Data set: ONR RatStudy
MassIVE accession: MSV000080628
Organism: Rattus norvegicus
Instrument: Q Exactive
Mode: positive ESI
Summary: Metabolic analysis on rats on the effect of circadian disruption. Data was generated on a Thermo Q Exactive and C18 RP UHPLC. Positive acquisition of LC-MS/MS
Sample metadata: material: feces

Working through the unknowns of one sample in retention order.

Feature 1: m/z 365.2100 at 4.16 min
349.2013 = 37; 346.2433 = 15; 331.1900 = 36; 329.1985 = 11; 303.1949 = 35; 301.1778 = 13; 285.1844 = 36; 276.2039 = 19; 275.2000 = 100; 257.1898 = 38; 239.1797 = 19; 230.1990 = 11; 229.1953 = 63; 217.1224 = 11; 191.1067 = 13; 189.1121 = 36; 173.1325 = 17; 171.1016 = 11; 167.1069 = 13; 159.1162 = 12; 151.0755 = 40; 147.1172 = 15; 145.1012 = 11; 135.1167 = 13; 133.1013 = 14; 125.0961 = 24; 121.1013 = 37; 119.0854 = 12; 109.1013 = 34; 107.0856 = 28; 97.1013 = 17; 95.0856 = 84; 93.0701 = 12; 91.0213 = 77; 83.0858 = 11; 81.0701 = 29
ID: By mass alone: 173.1325 C13H17+, 147.1172 C11H15+, 145.1012 C11H13+, 135.1167 C10H15+, 133.1013 C10H13+, 121.1013 C9H13+, 119.0854 C9H11+, 109.1013 C8H13+, 107.0856 C8H11+, 97.1013 C7H13+, 95.0856 C7H11+, 93.0701 C7H9+, 83.0858 C6H11+, 81.0701 C6H9+. No formula scored well. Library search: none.

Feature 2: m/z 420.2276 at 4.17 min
303.1692 = 8 = C17H23N2O3+ (C8H7N lost); 296.1471 = 21; 295.1436 = 100 = C18H19N2O2+ (C7H11NO lost); 292.1725 = 3; 291.1702 = 18 = C16H23N2O3+ (C9H7N lost); 181.1048 = 3; 180.1020 = 28 = C10H14NO2+; 173.1320 = 3; 171.1166 = 3; 168.1021 = 6 = C9H14NO2+; 167.0901 = 6; 166.0864 = 67 = C9H12NO2+; 159.1167 = 5 = C12H15+; 149.0232 = 6 = C8H5O3+; 147.1168 = 6 = C11H15+; 145.1013 = 5 = C11H13+; 139.0755 = 7 = C8H11O2+; 137.0961 = 4 = C9H13O+; 135.1169 = 4 = C10H15+; 133.1012 = 4 = C10H13+; 131.0687 = 6; 130.0652 = 66 = C9H8N+; 124.0757 = 3; 121.1012 = 5 = C9H13+; 119.0857 = 6 = C9H11+; 109.1012 = 8 = C8H13+; 107.0857 = 6 = C8H11+; 105.0702 = 4; 99.0804 = 4; 95.0856 = 7 = C7H11+; 93.0700 = 5 = C7H9+; 85.1013 = 4 = C6H13+; 81.0701 = 7 = C6H9+; 71.0859 = 9 = C5H11+; 69.0703 = 3; 57.0704 = 4
ID: C25H30N3O3+; most likely C25H29N3O3 as [M+H]+. No structure assigned. Estimated probability 0.79.

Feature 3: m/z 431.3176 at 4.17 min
431.3169 = 22 = precursor; 414.3094 = 37; 413.3056 = 100 = C27H41O3+ (H2O lost); 395.2956 = 12 = C27H39O2+ (2 H2O lost); 295.2455 = 11; 294.2423 = 35; 255.2106 = 20 = C19H27+ (C8H16O4 lost); 241.1951 = 13 = C18H25+ (C9H18O4 lost); 227.1793 = 10 = C17H23+; 213.1639 = 17 = C16H21+; 201.1638 = 11 = C15H21+; 199.1481 = 16 = C15H19+; 187.1484 = 14 = C14H19+; 185.1325 = 10 = C14H17+; 175.1483 = 13 = C13H19+; 173.1326 = 18 = C13H17+; 171.1170 = 10 = C13H15+; 161.1326 = 28 = C12H17+; 159.1170 = 36 = C12H15+; 149.1327 = 14 = C11H17+; 147.1169 = 27 = C11H15+; 145.1013 = 22 = C11H13+; 135.1169 = 19 = C10H15+; 133.1013 = 20 = C10H13+; 131.0856 = 12 = C10H11+; 123.1167 = 13 = C9H15+; 121.1012 = 26 = C9H13+; 119.0856 = 17 = C9H11+; 113.0961 = 16 = C7H13O+; 109.1012 = 27 = C8H13+; 107.0856 = 25 = C8H11+; 105.0699 = 15 = C8H9+; 101.0598 = 15 = C5H9O2+; 95.0856 = 40 = C7H11+; 93.0700 = 19 = C7H9+; 81.0701 = 28 = C6H9+
ID: [M+H-2H2O]+ of C27H46O6; probably CC(CCCC(CO)C(=O)O)C1CCC2C3C(O)CC4CC(O)CCC4(C)C3CC(O)C12C or a near isomer. Estimated probability 0.89.
Candidates for C27H46O6 [M+H-2H2O]+, with the chance of each: CC(CCCC(CO)C(=O)O)C1CCC2C3C(O)CC4CC(O)CCC4(C)C3CC(O)C12C: 0.31; CC(CCC(O)C(C)C(=O)O)C1CCC2C3C(O)CC4CC(O)CCC4(C)C3CC(O)C12C: 0.07; CC(CC(O)CC(C)C1CCC2C3C(O)CC4CC(O)CCC4(C)C3CC(O)C12C)C(=O)O: 0.04; something else: 0.58

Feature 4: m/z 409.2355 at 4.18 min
409.2353 = 100 = precursor; 390.2655 = 6; 374.2773 = 5; 373.2740 = 15; 372.2622 = 5; 356.2662 = 12; 355.2634 = 39; 354.2513 = 11; 337.2521 = 7; 213.1642 = 5 = C16H21+ (C8H13NaO4 lost); 211.1491 = 4 = C16H19+ (C8H15NaO4 lost); 199.1485 = 5 = C15H19+; 185.1325 = 3 = C14H17+; 175.1484 = 4 = C13H19+; 173.1329 = 5 = C13H17+; 171.1163 = 3 = C13H15+; 161.1327 = 9 = C12H17+; 159.1169 = 14 = C12H15+; 157.1012 = 4 = C12H13+; 149.1325 = 3 = C11H17+; 147.1169 = 11 = C11H15+; 145.1011 = 7 = C11H13+; 135.1168 = 9 = C10H15+; 133.1012 = 8 = C10H13+; 131.0856 = 4 = C10H11+; 121.1012 = 8 = C9H13+; 119.0854 = 5 = C9H11+; 109.1013 = 9 = C8H13+; 107.0857 = 8 = C8H11+; 107.0493 = 6 = C7H7O+; 105.0698 = 6 = C8H9+; 99.0441 = 5 = C5H7O2+; 95.0857 = 9 = C7H11+; 93.0700 = 7 = C7H9+; 81.0701 = 11 = C6H9+; 69.0701 = 4 = C5H9+
ID: Tentative composition C24H34NaO4+. Estimated probability 0.60.

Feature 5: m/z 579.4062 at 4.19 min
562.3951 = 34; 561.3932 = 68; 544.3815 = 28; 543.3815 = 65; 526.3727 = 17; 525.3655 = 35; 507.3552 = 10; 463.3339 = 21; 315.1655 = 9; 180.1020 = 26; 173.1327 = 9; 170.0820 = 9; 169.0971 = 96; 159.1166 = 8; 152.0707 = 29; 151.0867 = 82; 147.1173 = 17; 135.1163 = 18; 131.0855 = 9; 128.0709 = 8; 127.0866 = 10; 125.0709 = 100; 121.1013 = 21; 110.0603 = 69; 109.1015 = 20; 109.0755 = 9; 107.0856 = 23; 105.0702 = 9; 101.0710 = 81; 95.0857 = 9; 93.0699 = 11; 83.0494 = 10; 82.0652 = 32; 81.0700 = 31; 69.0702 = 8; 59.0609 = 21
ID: Precursor loses H2O to 561.3932. By mass alone: 173.1327 C13H17+, 170.0820 C8H12NO3+, 159.1166 C12H15+, 147.1173 C11H15+, 135.1163 C10H15+, 131.0855 C10H11+, 121.1013 C9H13+, 109.1015 C8H13+, 109.0755 C6H9N2+, 107.0856 C8H11+, 105.0702 C8H9+, 101.0710 C4H9N2O+, 95.0857 C7H11+, 93.0699 C7H9+, 82.0652 C5H8N+, 81.0700 C6H9+, 69.0702 C5H9+, 59.0609 C2H7N2+. No formula scored well. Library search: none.

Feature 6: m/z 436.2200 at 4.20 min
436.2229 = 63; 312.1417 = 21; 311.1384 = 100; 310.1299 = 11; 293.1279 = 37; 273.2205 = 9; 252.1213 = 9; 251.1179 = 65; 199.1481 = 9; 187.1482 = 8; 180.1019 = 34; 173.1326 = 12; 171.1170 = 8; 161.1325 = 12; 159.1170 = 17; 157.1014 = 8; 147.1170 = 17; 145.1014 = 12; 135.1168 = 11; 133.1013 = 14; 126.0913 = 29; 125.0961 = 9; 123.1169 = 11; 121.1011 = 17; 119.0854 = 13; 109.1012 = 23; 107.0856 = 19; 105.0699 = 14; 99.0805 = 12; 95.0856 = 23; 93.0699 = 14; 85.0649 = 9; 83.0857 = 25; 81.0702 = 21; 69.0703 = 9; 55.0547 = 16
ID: By mass alone: 173.1326 C13H17+, 171.1170 C13H15+, 161.1325 C12H17+, 159.1170 C12H15+, 157.1014 C12H13+, 147.1170 C11H15+, 145.1014 C11H13+, 135.1168 C10H15+, 133.1013 C10H13+, 123.1169 C9H15+, 121.1011 C9H13+, 119.0854 C9H11+, 109.1012 C8H13+, 107.0856 C8H11+, 105.0699 C8H9+, 95.0856 C7H11+, 93.0699 C7H9+, 83.0857 C6H11+, 81.0702 C6H9+, 69.0703 C5H9+, 55.0547 C4H7+. No formula scored well. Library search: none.

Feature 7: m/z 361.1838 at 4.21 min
344.2657 = 19; 343.2631 = 70; 326.2554 = 19; 325.2522 = 59; 316.1820 = 19; 315.1778 = 83 = C20H27OS+ (CH2O2 lost); 267.1747 = 20 = C19H23O+ (C2H6O2S lost); 250.1668 = 18; 249.1636 = 74 = C19H21+ (C2H8O3S lost); 236.1284 = 30; 233.0993 = 76 = C14H17OS+ (C7H12O2 lost); 225.1638 = 21 = C17H21+ (C4H8O3S lost); 219.0836 = 23 = C13H15OS+ (C8H14O2 lost); 187.1484 = 20 = C14H19+ (C7H10O3S lost); 185.0962 = 23 = C13H13O+ (C8H16O2S lost); 175.1484 = 18 = C13H19+ (C8H10O3S lost); 173.1321 = 24 = C13H17+ (C8H12O3S lost); 171.0806 = 18 = C12H11O+ (C9H18O2S lost); 161.1324 = 35 = C12H17+; 159.1170 = 24 = C12H15+; 147.1169 = 29 = C11H15+; 145.1011 = 21 = C11H13+; 145.0648 = 53 = C10H9O+; 143.0854 = 19 = C11H11+; 135.1169 = 37 = C10H15+; 133.1012 = 36 = C10H13+; 131.0855 = 21 = C10H11+; 121.1011 = 30 = C9H13+; 119.0857 = 35 = C9H11+; 109.1012 = 100 = C8H13+; 107.0856 = 45 = C8H11+; 105.0701 = 19 = C8H9+; 95.0856 = 57 = C7H11+; 93.0699 = 24 = C7H9+; 81.0701 = 36 = C6H9+; 61.0111 = 37 = C2H5S+
ID: Tentative composition C21H29O3S+. Estimated probability 0.70.

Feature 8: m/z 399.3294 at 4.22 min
399.3282 = 56 = precursor; 382.3188 = 40; 381.3165 = 100 = C27H41O+ (H2O lost); 357.2047 = 44; 255.2121 = 24 = C19H27+ (C8H16O2 lost); 253.1946 = 35 = C19H25+ (C8H18O2 lost); 229.1226 = 31 = C15H17O2+ (C12H26 lost); 213.1644 = 24 = C16H21+ (C11H22O2 lost); 211.1486 = 25 = C16H19+ (C11H24O2 lost); 201.1640 = 20 = C15H21+ (C12H22O2 lost); 199.1476 = 25 = C15H19+; 187.1482 = 21 = C14H19+; 185.1325 = 28 = C14H17+; 173.1321 = 21 = C13H17+; 161.1333 = 26 = C12H17+; 159.1167 = 37 = C12H15+; 149.1327 = 24 = C11H17+; 147.1170 = 36 = C11H15+; 145.1011 = 38 = C11H13+; 135.1171 = 30 = C10H15+; 133.1010 = 43 = C10H13+; 131.0856 = 20 = C10H11+; 125.0959 = 26 = C8H13O+; 123.1169 = 30 = C9H15+; 121.1010 = 35 = C9H13+; 119.0853 = 38 = C9H11+; 109.1012 = 76 = C8H13+; 107.0855 = 52 = C8H11+; 105.0696 = 25 = C8H9+; 99.0808 = 24 = C6H11O+; 95.0856 = 72 = C7H11+; 93.0700 = 41 = C7H9+; 85.0651 = 27 = C5H9O+; 81.0701 = 56 = C6H9+; 69.0703 = 33 = C5H9+; 67.0546 = 24 = C5H7+
ID: Tentative composition C27H43O2+. Estimated probability 0.80.

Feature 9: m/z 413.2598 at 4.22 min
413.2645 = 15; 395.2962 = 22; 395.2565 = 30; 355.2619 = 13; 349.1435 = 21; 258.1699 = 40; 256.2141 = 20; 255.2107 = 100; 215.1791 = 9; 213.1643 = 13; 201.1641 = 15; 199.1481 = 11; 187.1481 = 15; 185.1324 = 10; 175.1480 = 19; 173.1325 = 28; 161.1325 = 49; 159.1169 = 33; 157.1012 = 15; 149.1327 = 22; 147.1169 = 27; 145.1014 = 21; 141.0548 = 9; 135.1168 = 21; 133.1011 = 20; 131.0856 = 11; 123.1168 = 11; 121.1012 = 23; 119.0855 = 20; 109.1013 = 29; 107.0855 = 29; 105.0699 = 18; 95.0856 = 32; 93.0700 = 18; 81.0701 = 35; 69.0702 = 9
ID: By mass alone: 173.1325 C13H17+, 161.1325 C12H17+, 159.1169 C12H15+, 157.1012 C12H13+, 149.1327 C11H17+, 147.1169 C11H15+, 145.1014 C11H13+, 135.1168 C10H15+, 133.1011 C10H13+, 131.0856 C10H11+, 123.1168 C9H15+, 121.1012 C9H13+, 119.0855 C9H11+, 109.1013 C8H13+, 107.0855 C8H11+, 105.0699 C8H9+, 95.0856 C7H11+, 93.0700 C7H9+, 81.0701 C6H9+, 69.0702 C5H9+. No formula scored well. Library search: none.

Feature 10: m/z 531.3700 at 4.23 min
531.3691 = 100 = precursor; 513.3569 = 3 = C32H49O5+ (H2O lost); 509.2382 = 1; 463.2372 = 6; 429.2985 = 3 = C27H41O4+ (C5H10O2 lost); 379.2473 = 3 = C22H35O5+ (C10H16O lost); 363.2487 = 4; 362.2390 = 1; 361.2359 = 3 = C22H33O4+ (C10H18O2 lost); 347.2552 = 2; 345.2393 = 3; 307.1892 = 1 = C18H27O4+; 207.0994 = 3; 191.1047 = 1; 187.1485 = 1 = C14H19+; 175.1111 = 2 = C12H15O+; 161.1326 = 2 = C12H17+; 159.1168 = 4 = C12H15+; 149.0960 = 2 = C10H13O+; 147.1164 = 3 = C11H15+; 145.1010 = 4 = C11H13+; 133.1015 = 1 = C10H13+; 123.1164 = 1 = C9H15+; 123.0803 = 1 = C8H11O+; 121.1016 = 3 = C9H13+; 121.0648 = 1 = C8H9O+; 119.0854 = 4 = C9H11+; 109.1012 = 4 = C8H13+; 107.0855 = 5 = C8H11+; 105.0698 = 3 = C8H9+; 95.0856 = 6 = C7H11+; 93.0698 = 3 = C7H9+; 81.0701 = 3 = C6H9+; 79.0546 = 1 = C6H7+; 69.0703 = 1 = C5H9+; 67.0547 = 1 = C5H7+
ID: Tentative composition C32H51O6+. A better scan would help confirm this. Estimated probability 0.71.

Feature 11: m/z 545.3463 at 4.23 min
545.3471 = 100 = precursor; 527.3353 = 10 = C32H47O6+ (H2O lost); 510.3337 = 2; 505.3149 = 29; 504.3120 = 85 = C29H44O7+•; 491.3109 = 2; 377.2328 = 2; 361.2378 = 2; 185.1326 = 2; 180.1025 = 6; 175.1109 = 2; 173.0982 = 2; 171.1178 = 2; 161.0961 = 2; 159.1170 = 2; 147.1173 = 2; 145.1011 = 2; 142.0273 = 2; 140.0696 = 2; 137.0965 = 2; 137.0597 = 2; 135.1172 = 3; 133.1010 = 3; 131.0858 = 2; 125.0969 = 2; 121.1014 = 3; 119.0857 = 2; 109.1016 = 8 = C8H13+; 107.0858 = 5 = C8H11+; 99.0808 = 2; 95.0859 = 8 = C7H11+; 93.0703 = 2; 85.0652 = 2; 81.0704 = 7 = C6H9+; 75.0268 = 6; 69.0704 = 3
ID: Tentative composition C32H49O7+. A better scan would help confirm this. Estimated probability 0.83.

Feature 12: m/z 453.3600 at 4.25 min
412.2530 = 39; 411.2508 = 100; 399.3282 = 11 = C27H43O2+ (3 H2O lost); 382.3203 = 8; 381.3159 = 21 = C27H41O+ (H8O4 lost); 283.2416 = 8; 253.1949 = 10; 213.1641 = 6 = C16H21+; 201.1637 = 7 = C15H21+; 199.1484 = 7 = C15H19+; 187.1485 = 8 = C14H19+; 175.1482 = 7 = C13H19+; 173.1324 = 10 = C13H17+; 161.1324 = 11 = C12H17+; 159.1171 = 15 = C12H15+; 157.1014 = 8 = C12H13+; 149.0961 = 7 = C10H13O+; 147.1171 = 13 = C11H15+; 145.1013 = 13 = C11H13+; 135.1168 = 10 = C10H15+; 133.1012 = 13 = C10H13+; 131.0855 = 8 = C10H11+; 130.0652 = 6; 125.0961 = 22 = C8H13O+; 123.1167 = 8 = C9H15+; 121.1013 = 19 = C9H13+; 119.0857 = 13 = C9H11+; 109.1012 = 23 = C8H13+; 107.0855 = 15 = C8H11+; 105.0699 = 9 = C8H9+; 95.0855 = 19 = C7H11+; 93.0699 = 11 = C7H9+; 85.0649 = 14 = C5H9O+; 81.0701 = 17 = C6H9+; 69.0703 = 8 = C5H9+; 67.0546 = 6 = C5H7+
ID: The ion is C27H49O5+. Estimated probability 0.98.

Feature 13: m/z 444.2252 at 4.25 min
444.2258 = 100 = precursor; 427.3258 = 2; 427.2787 = 4; 409.3205 = 3; 409.2644 = 2; 399.2919 = 3; 328.1698 = 3; 327.1678 = 20 = C17H24N2NaO3+ (C8H7N lost); 319.1413 = 4 = C18H20N2NaO2+ (C7H11NO lost); 316.1710 = 6; 315.1672 = 38 = C16H24N2NaO3+ (C9H7N lost); 255.2103 = 2; 203.0871 = 8; 202.0838 = 90 = C10H13NNaO2+; 197.1324 = 2; 190.0838 = 4 = C9H13NNaO2+; 161.1327 = 3; 159.1171 = 4 = C12H15+; 149.1327 = 2; 149.0960 = 2; 148.0733 = 34 = C7H11NNaO+; 147.1171 = 3; 145.1012 = 4 = C11H13+; 135.1170 = 3; 133.1012 = 3; 130.0651 = 15 = C9H8N+; 123.1168 = 3; 121.1012 = 3; 119.0855 = 3; 109.1012 = 6 = C8H13+; 107.0855 = 5 = C8H11+; 105.0699 = 2; 95.0856 = 6 = C7H11+; 93.0698 = 3; 81.0701 = 5 = C6H9+; 69.0702 = 3
ID: Tentative composition C25H31N3NaO3+. A better scan would help confirm this. Estimated probability 0.80.

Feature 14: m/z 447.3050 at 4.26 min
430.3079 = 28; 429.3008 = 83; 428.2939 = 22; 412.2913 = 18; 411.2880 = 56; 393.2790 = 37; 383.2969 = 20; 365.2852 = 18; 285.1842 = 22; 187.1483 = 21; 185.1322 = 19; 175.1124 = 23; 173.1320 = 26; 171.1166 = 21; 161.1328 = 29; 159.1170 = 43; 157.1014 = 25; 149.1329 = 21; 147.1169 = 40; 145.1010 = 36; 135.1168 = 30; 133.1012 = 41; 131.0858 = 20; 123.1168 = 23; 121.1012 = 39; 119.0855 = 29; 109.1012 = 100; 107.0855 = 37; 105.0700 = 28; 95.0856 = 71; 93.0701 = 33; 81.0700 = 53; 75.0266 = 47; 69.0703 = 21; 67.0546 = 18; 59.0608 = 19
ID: By mass alone: 171.1166 C13H15+, 161.1328 C12H17+, 159.1170 C12H15+, 157.1014 C12H13+, 149.1329 C11H17+, 147.1169 C11H15+, 145.1010 C11H13+, 135.1168 C10H15+, 133.1012 C10H13+, 131.0858 C10H11+, 123.1168 C9H15+, 121.1012 C9H13+, 119.0855 C9H11+, 109.1012 C8H13+, 107.0855 C8H11+, 105.0700 C8H9+, 95.0856 C7H11+, 93.0701 C7H9+, 81.0700 C6H9+, 69.0703 C5H9+, 67.0546 C5H7+, 59.0608 C2H7N2+. No formula scored well. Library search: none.

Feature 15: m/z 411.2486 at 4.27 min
411.2499 = 100 = precursor; 393.2775 = 5; 371.1827 = 18; 369.2060 = 3 = C21H30NaO4+ (C3H6 lost); 253.1958 = 3 = C19H25+ (C5H11NaO4 lost); 251.1790 = 3; 213.1635 = 3 = C16H21+ (C8H15NaO4 lost); 199.1487 = 3 = C15H19+; 197.1320 = 2 = C15H17+; 185.1320 = 3 = C14H17+; 183.1167 = 3 = C14H15+; 173.1326 = 3 = C13H17+; 173.0961 = 2 = C12H13O+; 171.1167 = 2 = C13H15+; 169.1008 = 3 = C13H13+; 161.1323 = 3 = C12H17+; 159.1167 = 6 = C12H15+; 157.1019 = 4 = C12H13+; 149.1324 = 2 = C11H17+; 147.1167 = 5 = C11H15+; 145.1013 = 5 = C11H13+; 143.0855 = 3 = C11H11+; 135.1171 = 4 = C10H15+; 133.1010 = 5 = C10H13+; 131.0854 = 3 = C10H11+; 123.1167 = 3 = C9H15+; 121.1011 = 3 = C9H13+; 119.0851 = 4 = C9H11+; 109.1012 = 6 = C8H13+; 107.0857 = 6 = C8H11+; 105.0700 = 3 = C8H9+; 95.0857 = 8 = C7H11+; 93.0699 = 4 = C7H9+; 81.0701 = 8 = C6H9+; 69.0703 = 4 = C5H9+; 67.0545 = 3 = C5H7+
ID: C24H36NaO4+; most likely C24H36O4 as [M+Na]+. No structure assigned. Estimated probability 0.77.
